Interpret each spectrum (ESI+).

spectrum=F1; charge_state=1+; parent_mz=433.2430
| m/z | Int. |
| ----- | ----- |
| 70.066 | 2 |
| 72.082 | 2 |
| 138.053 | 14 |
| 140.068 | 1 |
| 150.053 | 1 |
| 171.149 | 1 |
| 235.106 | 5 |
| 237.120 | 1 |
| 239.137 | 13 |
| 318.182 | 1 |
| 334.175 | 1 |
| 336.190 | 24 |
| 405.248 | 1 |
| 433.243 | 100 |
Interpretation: [M+Na]+ of C20H34N4O5; a weak lead is CC(C)C(N)C(=O)NC(C(=O)N1CCCC1C(=O)N1CCCC1C(=O)O)C(C)C or something close to it. Estimated probability 0.67. Observed at 63 s.
Chance of each structure for C20H34N4O5 [M+Na]+: CC(C)C(N)C(=O)NC(C(=O)N1CCCC1C(=O)N1CCCC1C(=O)O)C(C)C 67%; something else 33%
Assigned peaks: m/z 433.243 C20H34N4NaO5+ (precursor); m/z 336.190 C15H27N3NaO4+ (loss of C5H7NO); m/z 239.137 C10H20N2NaO3+; m/z 235.106 C10H16N2NaO3+; m/z 150.053 C6H9NNaO2+; m/z 140.068 C5H11NNaO2+; m/z 138.053 C5H9NNaO2+; m/z 72.082 C4H10N+; m/z 70.066 C4H8N+

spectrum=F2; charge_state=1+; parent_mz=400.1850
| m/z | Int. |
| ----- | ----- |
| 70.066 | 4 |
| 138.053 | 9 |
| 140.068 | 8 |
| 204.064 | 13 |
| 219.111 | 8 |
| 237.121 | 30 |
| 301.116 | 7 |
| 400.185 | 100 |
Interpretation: [M+Na]+ of C19H27N3O5; a weak lead is Val-Pro-Tyr, CC(C)C(N)C(=O)N1CCCC1C(=O)NC(Cc1ccc(O)cc1)C(=O)O or something close to it. Likely class: Carboxylic acids and derivatives. Estimated probability 0.61. Observed at 65 s.
Chance of each structure for C19H27N3O5 [M+Na]+: Val-Pro-Tyr, CC(C)C(N)C(=O)N1CCCC1C(=O)NC(Cc1ccc(O)cc1)C(=O)O 61%; something else 39%
Assigned peaks: m/z 400.185 C19H27N3NaO5+ (precursor); m/z 301.116 C14H18N2NaO4+ (loss of C5H9NO); m/z 237.121 C10H18N2NaO3+; m/z 219.111 C10H16N2NaO2+; m/z 204.064 C9H11NNaO3+; m/z 140.068 C5H11NNaO2+; m/z 138.053 C5H9NNaO2+; m/z 70.066 C4H8N+

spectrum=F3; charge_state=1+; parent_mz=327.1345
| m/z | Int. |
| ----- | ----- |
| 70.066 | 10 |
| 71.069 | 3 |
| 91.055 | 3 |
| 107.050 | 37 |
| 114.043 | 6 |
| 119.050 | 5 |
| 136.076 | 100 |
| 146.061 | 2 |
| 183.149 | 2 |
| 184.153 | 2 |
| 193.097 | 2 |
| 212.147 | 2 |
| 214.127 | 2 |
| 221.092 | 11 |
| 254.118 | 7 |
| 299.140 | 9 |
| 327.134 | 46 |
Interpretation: Likely O=C1NC(Cc2ccc(O)cc2)C(=O)NC1Cc1ccc(O)cc1 or a close isomer (C18H18N2O4, [M+H]+). Likely class: Carboxylic acids and derivatives. Estimated probability 0.78. Observed at 66 s.
Chance of each structure for C18H18N2O4 [M+H]+: O=C1NC(Cc2ccc(O)cc2)C(=O)NC1Cc1ccc(O)cc1 78%; something else 22%
Assigned peaks: m/z 327.134 C18H19N2O4+ (precursor); m/z 299.140 C17H19N2O3+ (loss of CO); m/z 254.118 C16H16NO2+ (loss of C2H3NO2); m/z 221.092 C11H13N2O3+; m/z 136.076 C8H10NO+; m/z 119.050 C8H7O+; m/z 107.050 C7H7O+; m/z 70.066 C4H8N+

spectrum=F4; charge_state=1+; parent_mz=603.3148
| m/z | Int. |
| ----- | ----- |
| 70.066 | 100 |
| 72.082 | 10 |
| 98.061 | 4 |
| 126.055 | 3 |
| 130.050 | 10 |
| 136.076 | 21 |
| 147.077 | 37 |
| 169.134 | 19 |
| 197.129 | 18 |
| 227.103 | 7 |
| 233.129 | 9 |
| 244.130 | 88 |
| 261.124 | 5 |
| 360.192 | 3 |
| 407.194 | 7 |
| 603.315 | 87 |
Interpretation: Likely CC(C)C(N)C(=O)N1CCCC1C(=O)NC(Cc1ccc(O)cc1)C(=O)N1CCCC1C(=O)NC(CCC(N)=O)C(=O)O or a close isomer (C29H42N6O8, [M+H]+). Likely class: Polypeptides. Estimated probability 0.78. Observed at 67 s.
Chance of each structure for C29H42N6O8 [M+H]+: CC(C)C(N)C(=O)N1CCCC1C(=O)NC(Cc1ccc(O)cc1)C(=O)N1CCCC1C(=O)NC(CCC(N)=O)C(=O)O 78%; something else 22%
Assigned peaks: m/z 603.315 C29H43N6O8+ (precursor); m/z 407.194 C19H27N4O6+; m/z 261.124 C14H17N2O3+; m/z 244.130 C10H18N3O4+; m/z 233.129 C13H17N2O2+; m/z 227.103 C10H15N2O4+; m/z 197.129 C10H17N2O2+; m/z 169.134 C9H17N2O+; m/z 147.077 C5H11N2O3+; m/z 136.076 C8H10NO+; m/z 130.050 C5H8NO3+; m/z 72.082 C4H10N+; m/z 70.066 C4H8N+

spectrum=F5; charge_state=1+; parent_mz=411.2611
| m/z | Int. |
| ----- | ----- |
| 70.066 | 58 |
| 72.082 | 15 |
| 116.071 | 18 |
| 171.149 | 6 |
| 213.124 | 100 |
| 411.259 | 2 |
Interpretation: Likely CC(C)C(N)C(=O)NC(C(=O)N1CCCC1C(=O)N1CCCC1C(=O)O)C(C)C or a close isomer (C20H34N4O5, [M+H]+). Likely class: Polypeptides. Estimated probability 0.75. Observed at 68 s.
Chance of each structure for C20H34N4O5 [M+H]+: CC(C)C(N)C(=O)NC(C(=O)N1CCCC1C(=O)N1CCCC1C(=O)O)C(C)C 75%; something else 25%
Assigned peaks: m/z 411.259 C20H35N4O5+ (precursor); m/z 213.124 C10H17N2O3+; m/z 171.149 C9H19N2O+; m/z 116.071 C5H10NO2+; m/z 72.082 C4H10N+; m/z 70.066 C4H8N+

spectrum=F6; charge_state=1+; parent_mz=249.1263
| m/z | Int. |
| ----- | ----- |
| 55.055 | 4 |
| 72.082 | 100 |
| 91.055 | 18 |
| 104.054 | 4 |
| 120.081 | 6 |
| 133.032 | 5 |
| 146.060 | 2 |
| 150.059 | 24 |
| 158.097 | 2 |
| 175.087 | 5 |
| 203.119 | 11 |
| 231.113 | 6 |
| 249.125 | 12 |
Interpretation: Likely CSCCC(NC(=O)C(N)C(C)C)C(=O)O or a close isomer (C10H20N2O3S, [M+H]+). Likely class: Carboxylic acids and derivatives. Estimated probability 0.72. Observed at 69 s.
Chance of each structure for C10H20N2O3S [M+H]+: CSCCC(NC(=O)C(N)C(C)C)C(=O)O 72%; something else 28%
Assigned peaks: m/z 249.125 C10H21N2O3S+ (precursor); m/z 150.059 C5H12NO2S+ (loss of C5H9NO); m/z 133.032 C5H9O2S+; m/z 120.081 C8H10N+; m/z 104.054 C4H10NS+; m/z 91.055 C7H7+; m/z 72.082 C4H10N+

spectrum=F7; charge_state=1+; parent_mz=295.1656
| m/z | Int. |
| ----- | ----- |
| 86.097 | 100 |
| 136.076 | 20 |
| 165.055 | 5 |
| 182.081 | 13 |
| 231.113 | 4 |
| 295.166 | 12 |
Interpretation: [M+H]+ of C15H22N2O4; a weak lead is H-Leu-Tyr-OH, CC(C)CC(N)C(=O)NC(Cc1ccc(O)cc1)C(=O)O or something close to it. Likely class: Carboxylic acids and derivatives. Estimated probability 0.65. Observed at 70 s.
Chance of each structure for C15H22N2O4 [M+H]+: H-Leu-Tyr-OH, CC(C)CC(N)C(=O)NC(Cc1ccc(O)cc1)C(=O)O 65%; Ile-Tyr, CCC(C)C(N)C(=O)NC(Cc1ccc(O)cc1)C(=O)O 11%; something else 24%
Assigned peaks: m/z 295.166 C15H23N2O4+ (precursor); m/z 231.113 C13H15N2O2+ (loss of C2H8O2); m/z 182.081 C9H12NO3+; m/z 165.055 C9H9O3+; m/z 136.076 C8H10NO+; m/z 86.097 C5H12N+

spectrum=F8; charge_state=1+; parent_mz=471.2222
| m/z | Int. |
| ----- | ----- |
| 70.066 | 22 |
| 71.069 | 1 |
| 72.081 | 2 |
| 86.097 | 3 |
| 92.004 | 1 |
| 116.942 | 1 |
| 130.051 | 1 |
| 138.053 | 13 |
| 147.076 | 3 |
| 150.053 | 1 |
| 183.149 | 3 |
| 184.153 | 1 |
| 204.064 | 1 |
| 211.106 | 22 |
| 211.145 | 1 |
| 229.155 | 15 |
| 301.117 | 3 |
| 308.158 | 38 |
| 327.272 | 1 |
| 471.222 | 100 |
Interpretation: Best ion formula, uncertain: C22H32N4NaO6+. Estimated probability 0.51. Observed at 73 s.
Assigned peaks: m/z 471.222 C22H32N4NaO6+ (precursor); m/z 308.158 C13H23N3NaO4+; m/z 301.117 C14H18N2NaO4+; m/z 229.155 C11H21N2O3+; m/z 211.106 C8H16N2NaO3+; m/z 183.149 C10H19N2O+; m/z 147.076 C5H11N2O3+; m/z 138.053 C5H9NNaO2+; m/z 86.097 C5H12N+; m/z 72.081 C4H10N+; m/z 70.066 C4H8N+

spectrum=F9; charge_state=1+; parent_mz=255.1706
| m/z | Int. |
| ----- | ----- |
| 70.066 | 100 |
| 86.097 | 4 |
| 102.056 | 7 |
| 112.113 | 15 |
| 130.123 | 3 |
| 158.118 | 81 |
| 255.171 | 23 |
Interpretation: Ion C13H23N2O3+, likely [M+H]+ of C13H22N2O3; structure open. Estimated probability 0.77. Observed at 74 s.
Assigned peaks: m/z 255.171 C13H23N2O3+ (precursor); m/z 158.118 C8H16NO2+ (loss of C5H7NO); m/z 112.113 C7H14N+; m/z 102.056 C4H8NO2+; m/z 70.066 C4H8N+

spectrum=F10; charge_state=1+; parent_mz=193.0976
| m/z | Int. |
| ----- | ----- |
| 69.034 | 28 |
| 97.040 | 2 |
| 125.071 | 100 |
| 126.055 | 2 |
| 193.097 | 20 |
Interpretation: Ion C10H13N2O2+, likely [M+H]+ of C10H12N2O2; structure open. Estimated probability 0.86. Observed at 75 s.
Chance of each structure for C10H12N2O2 [M+H]+: Azetidomonamide B, CC=CC(=O)NC1=CC(=O)C2CCN12 13%; something else 87%
Assigned peaks: m/z 193.097 C10H13N2O2+ (precursor); m/z 125.071 C6H9N2O+ (loss of C4H4O); m/z 69.034 C4H5O+

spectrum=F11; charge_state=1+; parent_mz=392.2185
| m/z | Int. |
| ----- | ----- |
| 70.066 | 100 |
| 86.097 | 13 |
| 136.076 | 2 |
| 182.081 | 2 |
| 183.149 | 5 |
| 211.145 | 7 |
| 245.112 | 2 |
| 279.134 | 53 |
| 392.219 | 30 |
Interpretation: [M+H]+ of C20H29N3O5; a weak lead is Ile-Pro-Tyr, CCC(C)C(N)C(=O)N1CCCC1C(=O)NC(Cc1ccc(O)cc1)C(=O)O or something close to it. Likely class: Carboxylic acids and derivatives. Estimated probability 0.53. Observed at 75 s.
Chance of each structure for C20H29N3O5 [M+H]+: Ile-Pro-Tyr, CCC(C)C(N)C(=O)N1CCCC1C(=O)NC(Cc1ccc(O)cc1)C(=O)O 29%; Leu-Pro-Tyr, CC(C)CC(N)C(=O)N1CCCC1C(=O)NC(Cc1ccc(O)cc1)C(=O)O 15%; something else 56%
Assigned peaks: m/z 392.219 C20H30N3O5+ (precursor); m/z 279.134 C14H19N2O4+; m/z 211.145 C11H19N2O2+; m/z 183.149 C10H19N2O+; m/z 86.097 C5H12N+; m/z 70.066 C4H8N+

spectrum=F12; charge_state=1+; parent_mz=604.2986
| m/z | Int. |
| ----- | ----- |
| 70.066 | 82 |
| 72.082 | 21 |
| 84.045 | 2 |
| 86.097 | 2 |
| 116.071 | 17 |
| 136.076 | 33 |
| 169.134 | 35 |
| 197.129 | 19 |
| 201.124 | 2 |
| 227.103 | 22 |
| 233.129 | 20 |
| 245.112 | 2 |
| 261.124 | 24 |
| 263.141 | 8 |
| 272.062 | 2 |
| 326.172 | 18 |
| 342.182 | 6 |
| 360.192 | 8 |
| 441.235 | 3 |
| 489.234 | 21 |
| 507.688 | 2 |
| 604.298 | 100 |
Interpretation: Likely beta-casochemotide-1, CC(C)C(NC(=O)C1CCCN1C(=O)C(N)Cc1ccc(O)cc1)C(=O)NC(CCC(=O)O)C(=O)N1CCCC1C(=O)O or a close isomer (C29H41N5O9, [M+H]+). Likely class: Polypeptides. Estimated probability 0.76. Observed at 79 s.
Chance of each structure for C29H41N5O9 [M+H]+: beta-casochemotide-1, CC(C)C(NC(=O)C1CCCN1C(=O)C(N)Cc1ccc(O)cc1)C(=O)NC(CCC(=O)O)C(=O)N1CCCC1C(=O)O 76%; something else 24%
Assigned peaks: m/z 604.298 C29H42N5O9+ (precursor); m/z 489.234 C24H33N4O7+; m/z 360.192 C19H26N3O4+; m/z 342.182 C19H24N3O3+; m/z 326.172 C15H24N3O5+; m/z 263.141 C14H19N2O3+; m/z 261.124 C14H17N2O3+; m/z 233.129 C13H17N2O2+; m/z 227.103 C10H15N2O4+; m/z 197.129 C10H17N2O2+; m/z 169.134 C9H17N2O+; m/z 136.076 C8H10NO+; m/z 116.071 C5H10NO2+; m/z 72.082 C4H10N+; m/z 70.066 C4H8N+

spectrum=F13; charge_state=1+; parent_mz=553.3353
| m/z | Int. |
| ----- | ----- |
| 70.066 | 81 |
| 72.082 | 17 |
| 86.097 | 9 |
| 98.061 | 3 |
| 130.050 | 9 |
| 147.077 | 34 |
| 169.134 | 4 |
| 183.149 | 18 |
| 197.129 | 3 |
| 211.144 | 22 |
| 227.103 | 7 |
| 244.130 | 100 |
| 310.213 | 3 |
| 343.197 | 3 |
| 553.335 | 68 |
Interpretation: [M+H]+ of C26H44N6O7; a weak lead is CC(C)CC(N)C(=O)N1CCCC1C(=O)NC(C(=O)N1CCCC1C(=O)NC(CCC(N)=O)C(=O)O)C(C)C or something close to it. Estimated probability 0.55. Observed at 80 s.
Chance of each structure for C26H44N6O7 [M+H]+: CC(C)CC(N)C(=O)N1CCCC1C(=O)NC(C(=O)N1CCCC1C(=O)NC(CCC(N)=O)C(=O)O)C(C)C 55%; something else 45%
Assigned peaks: m/z 553.335 C26H45N6O7+ (precursor); m/z 244.130 C10H18N3O4+; m/z 227.103 C10H15N2O4+; m/z 211.144 C11H19N2O2+; m/z 183.149 C10H19N2O+; m/z 147.077 C5H11N2O3+; m/z 130.050 C5H8NO3+; m/z 86.097 C5H12N+; m/z 72.082 C4H10N+; m/z 70.066 C4H8N+

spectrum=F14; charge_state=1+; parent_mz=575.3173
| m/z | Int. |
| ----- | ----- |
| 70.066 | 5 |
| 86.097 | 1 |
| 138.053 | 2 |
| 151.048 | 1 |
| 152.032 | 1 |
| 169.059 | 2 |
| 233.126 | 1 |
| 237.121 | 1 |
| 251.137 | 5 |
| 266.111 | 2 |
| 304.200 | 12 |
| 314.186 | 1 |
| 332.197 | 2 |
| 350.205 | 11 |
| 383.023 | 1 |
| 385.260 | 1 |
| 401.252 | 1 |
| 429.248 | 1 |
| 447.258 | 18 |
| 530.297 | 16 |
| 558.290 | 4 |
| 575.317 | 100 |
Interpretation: [M+Na]+ of C26H44N6O7; a weak lead is CC(C)CC(N)C(=O)N1CCCC1C(=O)NC(C(=O)N1CCCC1C(=O)NC(CCC(N)=O)C(=O)O)C(C)C or something close to it. Estimated probability 0.50. Observed at 80 s.
Chance of each structure for C26H44N6O7 [M+Na]+: CC(C)CC(N)C(=O)N1CCCC1C(=O)NC(C(=O)N1CCCC1C(=O)NC(CCC(N)=O)C(=O)O)C(C)C 30%; CCC(C)C(N)C(=O)N1CCCC1C(=O)NC(C(=O)N1CCCC1C(=O)NC(CCC(N)=O)C(=O)O)C(C)C (in silico) 5%; something else 65%
Assigned peaks: m/z 575.317 C26H44N6NaO7+ (precursor); m/z 558.290 C26H41N5NaO7+ (loss of NH3); m/z 530.297 C25H41N5NaO6+ (loss of CH3NO); m/z 251.137 C11H20N2NaO3+; m/z 237.121 C10H18N2NaO3+; m/z 169.059 C5H10N2NaO3+; m/z 138.053 C5H9NNaO2+; m/z 70.066 C4H8N+

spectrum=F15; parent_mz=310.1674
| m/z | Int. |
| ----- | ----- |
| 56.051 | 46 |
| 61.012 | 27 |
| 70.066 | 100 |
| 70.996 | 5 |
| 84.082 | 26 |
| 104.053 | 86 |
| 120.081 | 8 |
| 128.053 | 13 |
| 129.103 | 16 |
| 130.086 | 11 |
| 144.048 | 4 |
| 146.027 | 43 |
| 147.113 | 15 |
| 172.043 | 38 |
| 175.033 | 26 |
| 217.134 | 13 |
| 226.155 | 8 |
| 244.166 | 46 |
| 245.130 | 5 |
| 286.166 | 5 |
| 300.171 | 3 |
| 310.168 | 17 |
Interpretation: Low-mass fragments fit 130.086 C6H12NO2+, 129.103 C6H13N2O+, 120.081 C8H10N+, 84.082 C5H10N+. No formula scored well. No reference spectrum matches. Observed at 81 s.

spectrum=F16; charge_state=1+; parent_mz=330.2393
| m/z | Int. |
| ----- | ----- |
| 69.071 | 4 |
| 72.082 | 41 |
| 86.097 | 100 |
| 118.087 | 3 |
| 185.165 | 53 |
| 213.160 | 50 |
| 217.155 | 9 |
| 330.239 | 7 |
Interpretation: Ion C16H32N3O4+, likely [M+H]+ of C16H31N3O4; structure open. Estimated probability 0.99. Observed at 82 s.
Chance of each structure for C16H31N3O4 [M+H]+: Leu-Val-Val, CC(C)CC(N)C(=O)NC(C(=O)NC(C(=O)O)C(C)C)C(C)C 11%; Ile-Val-Val, CCC(C)C(N)C(=O)NC(C(=O)NC(C(=O)O)C(C)C)C(C)C 5%; Val-Ile-Val, CCC(C)C(NC(=O)C(N)C(C)C)C(=O)NC(C(=O)O)C(C)C 5%; Val-Leu-Val, CC(C)CC(NC(=O)C(N)C(C)C)C(=O)NC(C(=O)O)C(C)C 3%; something else 76%
Assigned peaks: m/z 330.239 C16H32N3O4+ (precursor); m/z 217.155 C10H21N2O3+; m/z 213.160 C11H21N2O2+; m/z 185.165 C10H21N2O+; m/z 86.097 C5H12N+; m/z 72.082 C4H10N+; m/z 69.071 C5H9+

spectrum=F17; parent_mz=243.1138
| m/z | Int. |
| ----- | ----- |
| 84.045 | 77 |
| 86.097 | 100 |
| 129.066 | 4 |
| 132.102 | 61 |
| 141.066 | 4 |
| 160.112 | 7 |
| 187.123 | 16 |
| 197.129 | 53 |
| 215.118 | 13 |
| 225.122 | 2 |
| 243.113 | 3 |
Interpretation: Mass differences fit CO to 215.118. Ranked ion formulas (unconfirmed): C14H15N2O2+ (score 0.55, explains 83%). Assuming C14H15N2O2+: fragment formulas: 215.118 C13H15N2O+, 187.123 C12H15N2+, 160.112 C11H14N+, 129.066 C5H9N2O2+, 84.045 C4H6NO+. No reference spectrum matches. Observed at 84 s.

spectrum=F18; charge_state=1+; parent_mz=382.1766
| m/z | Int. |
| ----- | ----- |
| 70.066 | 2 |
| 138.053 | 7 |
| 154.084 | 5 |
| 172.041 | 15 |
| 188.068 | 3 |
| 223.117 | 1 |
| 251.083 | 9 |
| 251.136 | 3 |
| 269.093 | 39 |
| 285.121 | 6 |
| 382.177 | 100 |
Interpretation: [M+Na]+ of C16H29N3O4S; a weak lead is Ile-Pro-Met, CCC(C)C(N)C(=O)N1CCCC1C(=O)NC(CCSC)C(=O)O or something close to it. This ion alone may not settle the call. Estimated probability 0.51. Observed at 85 s.
Assigned peaks: m/z 382.177 C16H29N3NaO4S+ (precursor); m/z 269.093 C10H18N2NaO3S+; m/z 251.136 C11H20N2NaO3+; m/z 251.083 C10H16N2NaO2S+; m/z 154.084 C6H13NNaO2+; m/z 138.053 C5H9NNaO2+; m/z 70.066 C4H8N+

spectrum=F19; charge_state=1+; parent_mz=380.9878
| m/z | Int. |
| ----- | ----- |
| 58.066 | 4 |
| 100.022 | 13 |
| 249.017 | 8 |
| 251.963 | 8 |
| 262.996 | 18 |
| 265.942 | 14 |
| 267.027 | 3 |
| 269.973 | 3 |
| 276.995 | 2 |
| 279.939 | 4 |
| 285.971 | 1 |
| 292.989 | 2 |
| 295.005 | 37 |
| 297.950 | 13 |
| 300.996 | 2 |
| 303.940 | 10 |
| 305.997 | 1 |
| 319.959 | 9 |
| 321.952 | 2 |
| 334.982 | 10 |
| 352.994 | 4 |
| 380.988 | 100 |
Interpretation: Mass differences fit CO to 352.994, CH2O2 to 334.982. No formula scored well. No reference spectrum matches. Observed at 86 s.

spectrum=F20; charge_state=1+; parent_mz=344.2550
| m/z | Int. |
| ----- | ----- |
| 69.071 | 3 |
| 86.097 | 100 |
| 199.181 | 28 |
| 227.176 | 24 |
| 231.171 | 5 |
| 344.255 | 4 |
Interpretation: [M+H]+ of C17H33N3O4; a weak lead is Leu-Ile-Val, CCC(C)C(NC(=O)C(N)CC(C)C)C(=O)NC(C(=O)O)C(C)C or something close to it. Estimated probability 0.52. Observed at 89 s.
Chance of each structure for C17H33N3O4 [M+H]+: Ile-Ile-Val, CCC(C)C(N)C(=O)NC(C(=O)NC(C(=O)O)C(C)C)C(C)CC 18%; Leu-Ile-Val, CCC(C)C(NC(=O)C(N)CC(C)C)C(=O)NC(C(=O)O)C(C)C 7%; Ile-Leu-Val, CCC(C)C(N)C(=O)NC(CC(C)C)C(=O)NC(C(=O)O)C(C)C 7%; Leu-Leu-Val, CC(C)CC(N)C(=O)NC(CC(C)C)C(=O)NC(C(=O)O)C(C)C 5%; something else 63%
Assigned peaks: m/z 344.255 C17H34N3O4+ (precursor); m/z 231.171 C11H23N2O3+; m/z 227.176 C12H23N2O2+; m/z 199.181 C11H23N2O+; m/z 86.097 C5H12N+

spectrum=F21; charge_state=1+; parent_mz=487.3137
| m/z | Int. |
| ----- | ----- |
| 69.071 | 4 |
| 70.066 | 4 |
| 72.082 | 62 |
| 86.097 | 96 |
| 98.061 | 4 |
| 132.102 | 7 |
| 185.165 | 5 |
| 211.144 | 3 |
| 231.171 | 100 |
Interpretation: Best ion formula, uncertain: C23H43N4O7+. Likely class: Carboxylic acids and derivatives. Estimated probability 0.79. Observed at 90 s.
Assigned peaks: m/z 231.171 C11H23N2O3+; m/z 185.165 C10H21N2O+; m/z 132.102 C6H14NO2+; m/z 86.097 C5H12N+; m/z 72.082 C4H10N+; m/z 70.066 C4H8N+

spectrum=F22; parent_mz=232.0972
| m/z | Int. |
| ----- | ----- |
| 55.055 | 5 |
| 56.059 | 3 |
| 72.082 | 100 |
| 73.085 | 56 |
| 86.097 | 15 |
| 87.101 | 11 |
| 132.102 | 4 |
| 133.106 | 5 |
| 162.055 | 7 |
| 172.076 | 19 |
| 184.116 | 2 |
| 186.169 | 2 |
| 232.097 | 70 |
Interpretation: Composition C13H14NO3+; not identified further. Observed at 92 s.

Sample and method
Source: Pseudomonas aeruginosa
Mass spectrometer: Q Exactive Focus
Study design: Training dataset for computational metabolomics workshops. Pseudomonas aeruginosa PA14 wild type is compared with an M1 mutant, alongside medium controls and pooled QC samples.
Preparation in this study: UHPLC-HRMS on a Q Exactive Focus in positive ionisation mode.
Strain: PA14
Genotype: M1 mutant
Method: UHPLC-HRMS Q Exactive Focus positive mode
Project: PA M1 PA14 dataset workshop material
Repository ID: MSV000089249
